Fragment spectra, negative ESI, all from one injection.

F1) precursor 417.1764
59.0138 / 100 C2H3O2-, 85.0028 / 8, 134.0748 / 8, 345.0587 / 9
Assignment: Best ion formula, uncertain: C19H29O10-. The spectrum may be mixed. It comes off at 5.7 min. Collision energy 30.

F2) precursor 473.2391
57.0345 / 30 C3H5O-, 59.0139 / 100 C2H3O2-, 87.0088 / 29 C3H3O3-, 137.0598 / 26
Assignment: Best ion formula, uncertain: C23H37O10-. A better scan would help confirm this. The spectrum may be mixed. It comes off at 5.7 min. Collision energy 30.

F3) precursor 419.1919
57.0346 / 36 C3H5O-, 59.0139 / 100 C2H3O2-, 61.9884 / 23, 62.0496 / 19, 113.0611 / 49 C6H9O2-
Assignment: Best ion formula, uncertain: C19H31O10-. A better scan would help confirm this. The spectrum may be mixed. It comes off at 5.7 min. Collision energy 30.

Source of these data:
Source: Caenorhabditis elegans
Mass spectrometer: Thermo Orbitrap ID-X Tribrid
Preparation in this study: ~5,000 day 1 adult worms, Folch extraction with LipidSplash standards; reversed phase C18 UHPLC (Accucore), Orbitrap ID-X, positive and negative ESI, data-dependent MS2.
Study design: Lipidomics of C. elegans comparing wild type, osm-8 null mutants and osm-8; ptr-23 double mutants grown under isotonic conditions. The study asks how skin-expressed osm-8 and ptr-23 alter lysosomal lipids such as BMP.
Time: day 1 adult
Material: whole worms (day 1 adults)
Medium: NGM plates with OP50, 51 mM NaCl
Genotype: osm-8(dr170) mutant
Method: negative mode lipidomics, C18
Data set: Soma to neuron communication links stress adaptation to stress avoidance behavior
